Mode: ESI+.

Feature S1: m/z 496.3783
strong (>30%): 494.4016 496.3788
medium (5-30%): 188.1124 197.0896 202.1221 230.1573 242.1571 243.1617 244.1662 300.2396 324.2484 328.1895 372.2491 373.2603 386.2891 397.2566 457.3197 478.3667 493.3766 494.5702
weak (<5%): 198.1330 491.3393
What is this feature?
Best ion formula, uncertain: C32H50NO3+. A better scan would help confirm this. Much of the strong signal is not assigned to this ion. Retention time: 11.1 min.

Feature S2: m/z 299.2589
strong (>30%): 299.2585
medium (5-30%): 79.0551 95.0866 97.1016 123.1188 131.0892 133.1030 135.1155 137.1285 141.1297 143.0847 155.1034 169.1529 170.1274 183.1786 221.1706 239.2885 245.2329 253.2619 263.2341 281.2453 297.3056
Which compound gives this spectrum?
Fragment formulas: 97.1016 C7H13+, 95.0866 C7H11+, 79.0551 C6H7+. Best ion formula, uncertain: C18H35O3+. Retention time: 10.6 min.

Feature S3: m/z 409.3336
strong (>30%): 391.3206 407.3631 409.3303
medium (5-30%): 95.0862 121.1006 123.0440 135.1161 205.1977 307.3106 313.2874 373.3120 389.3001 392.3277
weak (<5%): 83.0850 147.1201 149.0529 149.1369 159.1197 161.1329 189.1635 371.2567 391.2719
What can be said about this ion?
Mass differences fit 2 H2O to 373.3120. Best ion formula, uncertain: C25H45O4+. A better scan would help confirm this. Retention time: 8.3 min.

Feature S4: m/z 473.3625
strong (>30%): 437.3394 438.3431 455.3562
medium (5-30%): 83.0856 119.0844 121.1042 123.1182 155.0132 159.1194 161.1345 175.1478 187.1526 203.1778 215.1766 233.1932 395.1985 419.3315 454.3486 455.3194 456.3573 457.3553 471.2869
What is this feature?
Mass differences fit 3 H2O to 419.3315. Peaks explained: 419.3315 C30H43O+, 175.1478 C13H19+, 83.0856 C6H11+. The ion is C30H49O4+. Retention time: 8.3 min.

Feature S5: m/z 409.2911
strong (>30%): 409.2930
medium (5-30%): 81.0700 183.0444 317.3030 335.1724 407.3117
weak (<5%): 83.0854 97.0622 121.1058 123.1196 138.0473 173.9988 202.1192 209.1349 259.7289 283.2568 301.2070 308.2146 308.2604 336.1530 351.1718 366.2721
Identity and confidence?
Low-mass fragments fit 83.0854 C6H11+, 81.0700 C6H9+. Retention time: 9.1 min.

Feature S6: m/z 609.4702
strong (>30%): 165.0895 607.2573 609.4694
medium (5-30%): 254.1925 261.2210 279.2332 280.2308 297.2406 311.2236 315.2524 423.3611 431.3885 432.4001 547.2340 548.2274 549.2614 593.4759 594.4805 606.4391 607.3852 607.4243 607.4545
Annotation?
Not annotated. Retention time: 9.4 min.

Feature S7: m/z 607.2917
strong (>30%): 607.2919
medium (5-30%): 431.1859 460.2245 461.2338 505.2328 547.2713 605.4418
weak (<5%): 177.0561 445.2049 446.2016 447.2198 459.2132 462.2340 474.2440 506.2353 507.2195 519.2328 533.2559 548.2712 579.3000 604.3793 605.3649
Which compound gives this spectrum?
Mass differences fit CO to 579.3000, C2H4O2 to 547.2713, C6H10O4 to 461.2338. Assigned ions: 547.2713 C34H35N4O3+, 460.2245 C27H30N3O4+. Best ion formula, uncertain: C36H39N4O5+. Retention time: 11.2 min.

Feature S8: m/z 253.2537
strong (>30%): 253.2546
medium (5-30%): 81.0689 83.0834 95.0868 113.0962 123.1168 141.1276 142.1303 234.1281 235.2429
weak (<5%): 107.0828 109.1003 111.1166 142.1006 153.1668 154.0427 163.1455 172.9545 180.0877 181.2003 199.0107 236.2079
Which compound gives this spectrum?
Mass differences fit H2O to 235.2429. Main product ions: 235.2429 C17H31+, 141.1276 C9H17O+, 123.1168 C9H15+, 113.0962 C7H13O+. Best ion formula, uncertain: C17H33O+. Retention time: 8.7 min.

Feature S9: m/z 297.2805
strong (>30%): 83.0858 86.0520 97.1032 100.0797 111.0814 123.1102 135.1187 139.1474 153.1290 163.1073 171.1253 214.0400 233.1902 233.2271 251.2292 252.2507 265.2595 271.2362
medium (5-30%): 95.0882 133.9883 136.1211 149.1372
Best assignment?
The ion is C19H37O2+. A better scan would help confirm this. Much of the strong signal is not assigned to this ion. Retention time: 9.9 min.

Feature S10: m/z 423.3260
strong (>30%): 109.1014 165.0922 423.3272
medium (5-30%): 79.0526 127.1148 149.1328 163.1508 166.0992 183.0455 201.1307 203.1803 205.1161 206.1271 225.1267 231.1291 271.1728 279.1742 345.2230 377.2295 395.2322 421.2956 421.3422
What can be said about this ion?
Assigned ions: 279.1742 C20H23O+, 165.0922 C10H13O2+, 109.1014 C8H13+. Best ion formula, uncertain: C29H43O2+. Retention time: 11.3 min.

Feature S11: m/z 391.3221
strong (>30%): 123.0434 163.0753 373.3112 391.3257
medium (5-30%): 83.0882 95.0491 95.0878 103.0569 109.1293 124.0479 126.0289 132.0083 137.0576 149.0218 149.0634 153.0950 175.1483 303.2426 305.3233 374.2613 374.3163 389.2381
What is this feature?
Mass differences fit H2O to 373.3112. Retention time: 9.1 min.

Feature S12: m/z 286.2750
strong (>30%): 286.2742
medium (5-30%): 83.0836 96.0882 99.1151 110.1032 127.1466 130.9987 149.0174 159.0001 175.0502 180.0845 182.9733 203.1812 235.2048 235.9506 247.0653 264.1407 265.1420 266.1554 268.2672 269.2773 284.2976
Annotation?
Best ion formula, uncertain: C17H36NO2+. Much of the strong signal is not assigned to this ion. Retention time: 8.1 min.

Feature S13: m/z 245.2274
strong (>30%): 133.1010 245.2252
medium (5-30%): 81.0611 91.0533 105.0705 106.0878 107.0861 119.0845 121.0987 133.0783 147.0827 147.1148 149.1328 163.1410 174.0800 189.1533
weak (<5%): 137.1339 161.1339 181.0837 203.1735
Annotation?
Best ion formula, uncertain: C18H29+. This ion alone may not settle the call. Retention time: 9.8 min.

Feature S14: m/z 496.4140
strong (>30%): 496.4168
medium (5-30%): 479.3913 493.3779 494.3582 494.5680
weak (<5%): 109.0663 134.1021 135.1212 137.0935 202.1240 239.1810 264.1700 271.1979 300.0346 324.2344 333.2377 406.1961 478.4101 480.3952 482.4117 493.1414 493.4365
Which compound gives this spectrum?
Best ion formula, uncertain: C31H55NNaO2+. This ion alone may not settle the call. Retention time: 10.9 min.

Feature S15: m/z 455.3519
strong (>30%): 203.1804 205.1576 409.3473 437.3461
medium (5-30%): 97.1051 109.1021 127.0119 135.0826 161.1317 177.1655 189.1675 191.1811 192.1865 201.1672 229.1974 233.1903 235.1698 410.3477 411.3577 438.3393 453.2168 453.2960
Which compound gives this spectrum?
Mass differences fit CH2O2 to 409.3473. Peaks explained: 409.3473 C29H45O+, 235.1698 C15H23O2+, 203.1804 C15H23+, 109.1021 C8H13+. The ion is C30H47O3+. Retention time: 10.0 min.

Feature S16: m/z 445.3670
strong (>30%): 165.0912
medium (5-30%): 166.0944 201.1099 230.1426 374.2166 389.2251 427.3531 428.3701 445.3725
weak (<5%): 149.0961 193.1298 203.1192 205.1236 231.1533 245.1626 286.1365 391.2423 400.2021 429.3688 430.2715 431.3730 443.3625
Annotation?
Fragments: 205.1236 C13H17O2+, 165.0912 C10H13O2+. Ion C29H49O3+, likely [M+H]+ of C29H48O3; structure open. Retention time: 11.3 min.

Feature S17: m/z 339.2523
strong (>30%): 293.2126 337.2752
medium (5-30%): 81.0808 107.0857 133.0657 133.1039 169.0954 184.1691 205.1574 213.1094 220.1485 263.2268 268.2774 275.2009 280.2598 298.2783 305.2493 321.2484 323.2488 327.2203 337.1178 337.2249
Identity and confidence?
Fragments: 293.2126 C18H29O3+, 275.2009 C18H27O2+, 133.0657 C9H9O+, 107.0857 C8H11+. Best ion formula, uncertain: C20H35O4+. Much of the strong signal is not assigned to this ion. Retention time: 8.9 min.

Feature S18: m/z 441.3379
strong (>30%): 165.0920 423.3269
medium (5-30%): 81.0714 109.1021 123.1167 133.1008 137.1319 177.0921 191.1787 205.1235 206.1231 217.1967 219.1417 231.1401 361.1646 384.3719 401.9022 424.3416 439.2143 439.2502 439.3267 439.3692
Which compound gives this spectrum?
Mass differences fit H2O to 423.3269. Fragments: 423.3269 C29H43O2+, 177.0921 C11H13O2+, 165.0920 C10H13O2+. Ion C29H45O3+, likely [M+H]+ of C29H44O3; structure open. Retention time: 11.4 min.
Ranked candidates for C29H44O3 [M+H]+: Vatiquinone, CC(C)=CCCC(C)=CCCC(C)=CCCC(C)(O)CCC1=C(C)C(=O)C(C)=C(C)C1=O, p=49%; 13'-hydroxy-alpha-tocotrienol, CC(=CCCC(C)=CCCC(C)=CCCC1(C)CCc2c(C)c(O)c(C)c(C)c2O1)CO, p=6%; not listed, p=45%

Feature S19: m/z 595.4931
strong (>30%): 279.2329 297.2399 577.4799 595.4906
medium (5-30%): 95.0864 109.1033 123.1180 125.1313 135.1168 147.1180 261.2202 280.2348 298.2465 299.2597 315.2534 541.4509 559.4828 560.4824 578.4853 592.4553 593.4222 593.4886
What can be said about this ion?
Fragments: 315.2534 C18H35O4+, 299.2597 C18H35O3+, 279.2329 C18H31O2+, 123.1180 C9H15+. The ion is C36H67O6+. Retention time: 11.3 min.

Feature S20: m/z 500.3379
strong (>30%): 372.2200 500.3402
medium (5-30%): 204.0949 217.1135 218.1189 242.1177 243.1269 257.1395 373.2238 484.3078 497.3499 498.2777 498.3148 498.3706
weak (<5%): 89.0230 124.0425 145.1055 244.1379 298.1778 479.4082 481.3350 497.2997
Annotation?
Assigned ions: 484.3078 C29H42NO5+, 372.2200 C22H30NO4+, 242.1177 C15H16NO2+. Best ion formula, uncertain: C30H46NO5+. Retention time: 9.9 min.

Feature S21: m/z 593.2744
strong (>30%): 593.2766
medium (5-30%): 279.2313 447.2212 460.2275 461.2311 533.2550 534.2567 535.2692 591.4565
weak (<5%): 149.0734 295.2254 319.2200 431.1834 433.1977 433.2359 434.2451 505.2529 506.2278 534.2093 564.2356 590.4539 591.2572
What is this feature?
Mass differences fit C2H4O2 to 533.2550, C5H8O4 to 461.2311. Assigned ions: 431.1834 C25H28NaO5+, 295.2254 C16H32NaO3+. Best ion formula, uncertain: C32H42NaO9+. Retention time: 10.5 min.

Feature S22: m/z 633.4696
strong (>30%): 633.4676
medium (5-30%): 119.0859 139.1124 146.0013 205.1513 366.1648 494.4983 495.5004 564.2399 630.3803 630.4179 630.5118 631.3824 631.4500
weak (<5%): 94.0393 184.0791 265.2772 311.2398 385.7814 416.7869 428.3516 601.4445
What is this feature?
Mass differences fit CH4O to 601.4445. Low-mass fragments fit 139.1124 C9H15O+, 119.0859 C9H11+, 94.0393 C4H4N3+. Retention time: 11.2 min.

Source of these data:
Sample origin: Mus musculus
Instrument: maXis
Preparation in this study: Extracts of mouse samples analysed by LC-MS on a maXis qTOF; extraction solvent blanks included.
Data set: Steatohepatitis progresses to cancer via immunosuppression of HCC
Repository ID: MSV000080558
